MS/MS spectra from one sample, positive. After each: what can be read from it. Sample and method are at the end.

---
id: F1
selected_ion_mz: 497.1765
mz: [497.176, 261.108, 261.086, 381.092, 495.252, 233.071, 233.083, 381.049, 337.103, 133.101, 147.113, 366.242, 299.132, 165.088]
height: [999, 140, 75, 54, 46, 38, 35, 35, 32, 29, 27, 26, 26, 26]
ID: C25H30NaO9+; most likely C25H30O9 as [M+Na]+. No structure assigned. This scan alone may not settle the call. Estimated probability 0.86. RT 303 s.
Peak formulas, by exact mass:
  m/z 165.088 C8H14NaO2+
  m/z 233.083 C13H13O4+
  m/z 261.086 C16H14NaO2+
  m/z 261.108 C13H18NaO4+
  m/z 299.132 C11H23O9+
  m/z 381.092 C19H18NaO7+
  m/z 497.176 C25H30NaO9+ precursor

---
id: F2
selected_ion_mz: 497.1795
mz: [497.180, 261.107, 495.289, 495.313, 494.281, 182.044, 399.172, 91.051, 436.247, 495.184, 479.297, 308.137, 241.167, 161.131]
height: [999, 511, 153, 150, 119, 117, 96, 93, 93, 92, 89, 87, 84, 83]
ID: Best ion formula, uncertain: C25H30NaO9+. This scan alone may not settle the call. RT 299 s.

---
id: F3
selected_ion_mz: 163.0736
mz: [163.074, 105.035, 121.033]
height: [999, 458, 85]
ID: The ion is C10H11O2+. This scan alone may not settle the call. RT 277 s.

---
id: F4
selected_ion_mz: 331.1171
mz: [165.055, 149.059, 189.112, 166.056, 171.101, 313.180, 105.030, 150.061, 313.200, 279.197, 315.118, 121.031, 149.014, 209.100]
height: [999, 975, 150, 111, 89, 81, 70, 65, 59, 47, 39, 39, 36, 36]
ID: C18H19O6+; most likely C18H18O6 as [M+H]+. No structure assigned. Likely class: Benzene and substituted derivatives. This scan alone may not settle the call. Estimated probability 0.92. RT 282 s.
Peak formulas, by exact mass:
  m/z 149.059 C9H9O2+
  m/z 165.055 C9H9O3+
Candidates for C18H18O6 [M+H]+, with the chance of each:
  O=C(OCCOCCOC(=O)c1ccc(O)cc1)c1ccccc1 (in silico): 7%
  O=C(OCCOCCOC(=O)c1ccccc1O)c1ccccc1 (in silico): 4%
  something else: 89%

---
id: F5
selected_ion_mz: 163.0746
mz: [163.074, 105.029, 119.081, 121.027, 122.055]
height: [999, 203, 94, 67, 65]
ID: Best ion formula, uncertain: C10H11O2+. May be an in-source fragment. RT 282 s.

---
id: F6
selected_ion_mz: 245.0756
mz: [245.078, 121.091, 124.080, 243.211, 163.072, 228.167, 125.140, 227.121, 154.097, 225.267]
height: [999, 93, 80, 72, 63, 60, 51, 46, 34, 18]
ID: The ion is C12H14NaO4+. This ion alone may not settle the call. RT 281 s.

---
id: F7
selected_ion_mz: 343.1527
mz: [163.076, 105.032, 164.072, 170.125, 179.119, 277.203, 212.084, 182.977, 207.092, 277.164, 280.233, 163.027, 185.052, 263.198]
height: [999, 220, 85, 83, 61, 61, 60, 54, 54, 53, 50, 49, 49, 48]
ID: Likely Di(propylene glycol) dibenzoate, CC(COCC(C)OC(=O)c1ccccc1)OC(=O)c1ccccc1 or a close isomer (C20H22O5, [M+H]+). Estimated probability 0.75. RT 273 s.
Peak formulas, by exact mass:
  m/z 105.032 C7H5O+
  m/z 163.076 C10H11O2+
Candidates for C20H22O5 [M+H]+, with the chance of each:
  Di(propylene glycol) dibenzoate, CC(COCC(C)OC(=O)c1ccccc1)OC(=O)c1ccccc1: 46%
  2-(2-benzoyloxypropoxy)propyl benzoate, CC(COC(=O)c1ccccc1)OCC(C)OC(=O)c1ccccc1: 7%
  3-(3-benzoyloxypropoxy)propyl benzoate, O=C(OCCCOCCCOC(=O)c1ccccc1)c1ccccc1: 6%
  something else: 41%

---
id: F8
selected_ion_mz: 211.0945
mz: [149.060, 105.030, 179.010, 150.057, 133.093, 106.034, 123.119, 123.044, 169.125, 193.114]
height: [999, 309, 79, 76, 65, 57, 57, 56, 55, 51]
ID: [M+H]+ of C11H14O4, probably 2-(2-Hydroxyethoxy)ethyl benzoate, O=C(OCCOCCO)c1ccccc1. Likely class: Benzene and substituted derivatives. This scan alone may not settle the call. Estimated probability 0.76. RT 277 s.
Peak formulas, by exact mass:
  m/z 123.044 C7H7O2+ (piece *OC(=O)c1ccccc1)
  m/z 149.060 C9H9O2+ (piece *CCOC(=O)c1ccccc1)
Candidates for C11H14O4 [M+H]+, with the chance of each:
  2-(2-Hydroxyethoxy)ethyl benzoate, O=C(OCCOCCO)c1ccccc1: 76%
  something else: 24%

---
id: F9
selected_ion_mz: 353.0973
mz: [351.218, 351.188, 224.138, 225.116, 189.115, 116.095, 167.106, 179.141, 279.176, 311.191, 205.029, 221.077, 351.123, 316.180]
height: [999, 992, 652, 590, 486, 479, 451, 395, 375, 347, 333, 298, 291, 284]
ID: The ion is C18H18NaO6+. This ion alone may not settle the call. RT 284 s.

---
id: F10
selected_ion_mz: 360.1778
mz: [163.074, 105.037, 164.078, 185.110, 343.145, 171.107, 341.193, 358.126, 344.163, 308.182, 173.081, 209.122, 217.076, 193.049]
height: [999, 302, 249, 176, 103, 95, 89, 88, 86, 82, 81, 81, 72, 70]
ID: Likely Di(propylene glycol) dibenzoate, CC(COCC(C)OC(=O)c1ccccc1)OC(=O)c1ccccc1 or a close isomer (C20H22O5, [M+NH4]+). This scan alone may not settle the call. Estimated probability 0.78. RT 287 s.
Peak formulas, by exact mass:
  m/z 163.074 C10H11O2+
  m/z 173.081 C8H13O4+
  m/z 193.049 C10H9O4+
Candidates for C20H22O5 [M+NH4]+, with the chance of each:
  Di(propylene glycol) dibenzoate, CC(COCC(C)OC(=O)c1ccccc1)OC(=O)c1ccccc1: 46%
  2-(2-benzoyloxypropoxy)propyl benzoate, CC(COC(=O)c1ccccc1)OCC(C)OC(=O)c1ccccc1: 19%
  2-(1-benzoyloxypropan-2-yloxy)propyl benzoate, CC(COC(=O)c1ccccc1)OC(C)COC(=O)c1ccccc1: 9%
  3-(3-benzoyloxypropoxy)propyl benzoate, O=C(OCCCOCCCOC(=O)c1ccccc1)c1ccccc1: 8%
  something else: 18%

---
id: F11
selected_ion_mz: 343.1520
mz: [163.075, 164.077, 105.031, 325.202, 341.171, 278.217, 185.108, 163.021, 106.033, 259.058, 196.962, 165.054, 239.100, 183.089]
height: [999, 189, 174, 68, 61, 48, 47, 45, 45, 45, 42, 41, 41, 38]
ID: Likely Di(propylene glycol) dibenzoate, CC(COCC(C)OC(=O)c1ccccc1)OC(=O)c1ccccc1 or a close isomer (C20H22O5, [M+H]+). This scan alone may not settle the call. Estimated probability 0.70. RT 275 s.
Peak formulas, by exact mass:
  m/z 163.075 C10H11O2+
  m/z 165.054 C9H9O3+
  m/z 259.058 C14H11O5+ loss of C6H12
Candidates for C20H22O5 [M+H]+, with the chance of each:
  Di(propylene glycol) dibenzoate, CC(COCC(C)OC(=O)c1ccccc1)OC(=O)c1ccccc1: 47%
  2-(2-benzoyloxypropoxy)propyl benzoate, CC(COC(=O)c1ccccc1)OCC(C)OC(=O)c1ccccc1: 4%
  something else: 49%

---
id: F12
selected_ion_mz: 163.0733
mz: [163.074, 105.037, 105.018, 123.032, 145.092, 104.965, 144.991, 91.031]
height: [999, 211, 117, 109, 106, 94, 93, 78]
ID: Best ion formula, uncertain: C10H11O2+. This scan alone may not settle the call. RT 284 s.

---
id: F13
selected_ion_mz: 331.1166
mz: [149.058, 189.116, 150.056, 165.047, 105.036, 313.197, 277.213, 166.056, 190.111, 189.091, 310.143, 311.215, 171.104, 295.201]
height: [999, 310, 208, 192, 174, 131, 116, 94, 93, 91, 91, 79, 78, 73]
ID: The ion is C18H19O6+. This scan alone may not settle the call. Much of the strong signal is not assigned to this ion. RT 284 s.

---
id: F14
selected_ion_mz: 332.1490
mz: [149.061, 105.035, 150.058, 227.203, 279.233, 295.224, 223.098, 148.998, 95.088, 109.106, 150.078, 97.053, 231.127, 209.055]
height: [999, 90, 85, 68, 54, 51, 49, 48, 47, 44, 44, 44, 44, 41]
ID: Best ion formula, uncertain: C18H22NO5+. Estimated probability 0.60. RT 292 s.
Peak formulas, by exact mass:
  m/z 105.035 C7H5O+
  m/z 149.061 C9H9O2+
  m/z 150.078 C5H12NO4+
  m/z 223.098 C12H15O4+

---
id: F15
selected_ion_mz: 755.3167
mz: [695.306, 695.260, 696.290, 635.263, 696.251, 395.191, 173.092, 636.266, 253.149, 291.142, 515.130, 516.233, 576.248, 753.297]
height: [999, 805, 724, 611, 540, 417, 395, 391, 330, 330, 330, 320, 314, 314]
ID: Losses from the precursor: C3H9N to 696.251. RT 298 s.

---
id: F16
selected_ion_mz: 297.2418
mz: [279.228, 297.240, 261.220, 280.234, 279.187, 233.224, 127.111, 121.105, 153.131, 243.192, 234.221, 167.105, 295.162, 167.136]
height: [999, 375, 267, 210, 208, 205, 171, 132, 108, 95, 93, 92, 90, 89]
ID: Best ion formula, uncertain: C18H33O3+. RT 293 s.

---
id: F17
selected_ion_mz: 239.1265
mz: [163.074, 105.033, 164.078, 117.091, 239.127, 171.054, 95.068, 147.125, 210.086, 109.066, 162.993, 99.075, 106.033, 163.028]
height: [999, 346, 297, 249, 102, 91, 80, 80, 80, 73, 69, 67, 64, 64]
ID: C13H19O4+; most likely C13H18O4 as [M+H]+. No structure assigned. This scan alone may not settle the call. Estimated probability 0.93. RT 286 s.
Peak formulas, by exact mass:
  m/z 105.033 C7H5O+
  m/z 109.066 C7H9O+
  m/z 117.091 C6H13O2+
  m/z 163.074 C10H11O2+ loss of C3H8O2
  m/z 239.127 C13H19O4+ precursor
Candidates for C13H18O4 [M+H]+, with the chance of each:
  1-(2-hydroxypropoxy)propan-2-yl benzoate, CC(O)COCC(C)OC(=O)c1ccccc1: 17%
  1-(1-hydroxypropan-2-yloxy)propan-2-yl benzoate, CC(CO)OCC(C)OC(=O)c1ccccc1: 8%
  2-(2-hydroxypropoxy)propyl benzoate, CC(O)COC(C)COC(=O)c1ccccc1: 8%
  3-(3-hydroxypropoxy)propyl benzoate, O=C(OCCCOCCCO)c1ccccc1: 5%
  2-(1-hydroxypropan-2-yloxy)propyl benzoate, CC(CO)OC(C)COC(=O)c1ccccc1: 4%
  something else: 58%

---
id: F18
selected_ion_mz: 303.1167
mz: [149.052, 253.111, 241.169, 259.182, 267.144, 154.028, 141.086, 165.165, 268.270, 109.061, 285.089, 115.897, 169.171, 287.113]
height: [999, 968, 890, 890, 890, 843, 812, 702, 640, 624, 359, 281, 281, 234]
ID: Not annotated. RT 302 s.

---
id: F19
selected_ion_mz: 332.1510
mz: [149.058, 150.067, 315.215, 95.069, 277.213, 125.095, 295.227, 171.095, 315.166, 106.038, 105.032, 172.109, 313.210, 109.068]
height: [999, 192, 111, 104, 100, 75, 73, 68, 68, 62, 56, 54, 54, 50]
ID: The ion is C18H22NO5+. This scan alone may not settle the call. Estimated probability 0.93. RT 305 s.
Peak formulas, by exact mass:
  m/z 105.032 C7H5O+
  m/z 125.095 C8H13O+
  m/z 149.058 C9H9O2+

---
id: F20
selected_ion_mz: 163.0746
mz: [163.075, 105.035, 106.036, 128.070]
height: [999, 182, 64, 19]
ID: Best ion formula, uncertain: C10H11O2+. May be an in-source fragment. Estimated probability 0.78. RT 279 s.
Peak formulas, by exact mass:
  m/z 105.035 C7H5O+ loss of C3H6O
  m/z 163.075 C10H11O2+ precursor

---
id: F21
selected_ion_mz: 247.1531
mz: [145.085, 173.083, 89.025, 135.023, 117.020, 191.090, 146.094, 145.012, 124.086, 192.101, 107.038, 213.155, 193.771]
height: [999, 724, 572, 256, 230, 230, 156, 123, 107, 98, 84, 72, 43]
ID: [M+H]+ of C12H22O5, probably dibutyl (s)-malate, CCCCOC(=O)CC(O)C(=O)OCCCC. Estimated probability 0.72. RT 290 s.
Peak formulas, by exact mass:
  m/z 89.025 C3H5O3+
  m/z 117.020 C4H5O4+
  m/z 145.085 C7H13O3+
  m/z 173.083 C8H13O4+ loss of C4H10O
  m/z 191.090 C8H15O5+ loss of C4H8
Candidates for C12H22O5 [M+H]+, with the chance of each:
  dibutyl (s)-malate, CCCCOC(=O)CC(O)C(=O)OCCCC: 72%
  something else: 28%

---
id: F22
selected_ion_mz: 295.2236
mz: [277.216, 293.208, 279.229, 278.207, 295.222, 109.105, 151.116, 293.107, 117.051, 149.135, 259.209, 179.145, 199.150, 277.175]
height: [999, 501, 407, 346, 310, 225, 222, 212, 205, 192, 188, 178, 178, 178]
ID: Best ion formula, uncertain: C18H31O3+. Much of the strong signal is not assigned to this ion. RT 299 s.

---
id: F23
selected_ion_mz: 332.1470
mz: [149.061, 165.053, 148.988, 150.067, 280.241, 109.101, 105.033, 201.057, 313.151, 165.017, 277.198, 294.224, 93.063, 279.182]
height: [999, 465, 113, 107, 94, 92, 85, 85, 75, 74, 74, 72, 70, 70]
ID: Best ion formula, uncertain: C18H22NO5+. This scan alone may not settle the call. Estimated probability 0.80. RT 274 s.
Peak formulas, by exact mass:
  m/z 105.033 C7H5O+
  m/z 109.101 C8H13+
  m/z 149.061 C9H9O2+
  m/z 165.017 C8H5O4+
  m/z 165.053 C9H9O3+

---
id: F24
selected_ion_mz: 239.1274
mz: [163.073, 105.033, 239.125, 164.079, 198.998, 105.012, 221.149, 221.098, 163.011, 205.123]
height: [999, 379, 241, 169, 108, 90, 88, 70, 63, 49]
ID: C13H19O4+; most likely C13H18O4 as [M+H]+. No structure assigned. Likely class: Benzene and substituted derivatives. This scan alone may not settle the call. Estimated probability 0.84. RT 302 s.
Peak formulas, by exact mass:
  m/z 105.033 C7H5O+
  m/z 163.073 C10H11O2+ loss of C3H8O2
Candidates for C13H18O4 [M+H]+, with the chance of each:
  1-(2-hydroxypropoxy)propan-2-yl benzoate, CC(O)COCC(C)OC(=O)c1ccccc1: 29%
  1-(1-hydroxypropan-2-yloxy)propan-2-yl benzoate, CC(CO)OCC(C)OC(=O)c1ccccc1: 6%
  something else: 65%

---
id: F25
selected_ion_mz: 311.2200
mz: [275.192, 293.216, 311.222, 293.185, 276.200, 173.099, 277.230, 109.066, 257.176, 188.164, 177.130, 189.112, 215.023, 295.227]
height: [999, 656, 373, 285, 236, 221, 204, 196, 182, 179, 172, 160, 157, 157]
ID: Best ion formula, uncertain: C18H31O4+. This scan alone may not settle the call. Much of the strong signal is not assigned to this ion. RT 292 s.

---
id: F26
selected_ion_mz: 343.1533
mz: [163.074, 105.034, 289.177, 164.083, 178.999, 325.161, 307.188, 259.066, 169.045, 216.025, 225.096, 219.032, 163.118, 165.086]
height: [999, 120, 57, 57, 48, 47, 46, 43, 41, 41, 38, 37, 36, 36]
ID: [M+H]+ of C20H22O5; best candidate, uncertain: Di(propylene glycol) dibenzoate, CC(COCC(C)OC(=O)c1ccccc1)OC(=O)c1ccccc1. Estimated probability 0.52. RT 277 s.
Peak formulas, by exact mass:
  m/z 105.034 C7H5O+
  m/z 163.074 C10H11O2+
Candidates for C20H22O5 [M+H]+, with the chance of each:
  Di(propylene glycol) dibenzoate, CC(COCC(C)OC(=O)c1ccccc1)OC(=O)c1ccccc1: 52%
  2-(2-benzoyloxypropoxy)propyl benzoate, CC(COC(=O)c1ccccc1)OCC(C)OC(=O)c1ccccc1: 5%
  something else: 43%

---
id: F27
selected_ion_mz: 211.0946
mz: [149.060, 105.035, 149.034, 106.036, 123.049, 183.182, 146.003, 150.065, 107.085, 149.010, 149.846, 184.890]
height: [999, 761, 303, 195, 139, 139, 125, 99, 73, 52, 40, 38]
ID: [M+H]+ of C11H14O4, probably 2-(2-Hydroxyethoxy)ethyl benzoate, O=C(OCCOCCO)c1ccccc1. This scan alone may not settle the call. Estimated probability 0.77. RT 275 s.
Peak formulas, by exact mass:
  m/z 105.035 C7H5O+ benzoyl
  m/z 107.085 C8H11+
  m/z 149.060 C9H9O2+ (piece *CCOC(=O)c1ccccc1)
Candidates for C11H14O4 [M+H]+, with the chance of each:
  2-(2-Hydroxyethoxy)ethyl benzoate, O=C(OCCOCCO)c1ccccc1: 77%
  something else: 23%

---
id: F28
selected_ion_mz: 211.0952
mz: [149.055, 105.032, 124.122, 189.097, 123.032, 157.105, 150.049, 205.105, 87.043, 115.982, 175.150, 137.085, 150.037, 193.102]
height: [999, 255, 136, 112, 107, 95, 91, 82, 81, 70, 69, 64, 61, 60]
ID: Best ion formula, uncertain: C11H15O4+. Much of the strong signal is not assigned to this ion. RT 273 s.

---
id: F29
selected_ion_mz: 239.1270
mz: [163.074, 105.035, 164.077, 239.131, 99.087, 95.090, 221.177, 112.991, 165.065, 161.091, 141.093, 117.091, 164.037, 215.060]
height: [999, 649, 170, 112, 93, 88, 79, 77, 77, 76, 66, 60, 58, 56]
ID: C13H19O4+; most likely C13H18O4 as [M+H]+. No structure assigned. This scan alone may not settle the call. Estimated probability 0.93. RT 305 s.
Peak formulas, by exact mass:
  m/z 117.091 C6H13O2+
  m/z 163.074 C10H11O2+ loss of C3H8O2
Candidates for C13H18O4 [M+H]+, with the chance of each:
  1-(2-hydroxypropoxy)propan-2-yl benzoate, CC(O)COCC(C)OC(=O)c1ccccc1: 17%
  1-(1-hydroxypropan-2-yloxy)propan-2-yl benzoate, CC(CO)OCC(C)OC(=O)c1ccccc1: 8%
  2-(2-hydroxypropoxy)propyl benzoate, CC(O)COC(C)COC(=O)c1ccccc1: 8%
  3-(3-hydroxypropoxy)propyl benzoate, O=C(OCCCOCCCO)c1ccccc1: 5%
  2-(1-hydroxypropan-2-yloxy)propyl benzoate, CC(CO)OC(C)COC(=O)c1ccccc1: 4%
  something else: 58%

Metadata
Source given for the study: environmental samples
MS platform: maXis
Setting: temperate forest facility
Material: soil swab near human cadaver
Treatment: cadaver decomposition
Method: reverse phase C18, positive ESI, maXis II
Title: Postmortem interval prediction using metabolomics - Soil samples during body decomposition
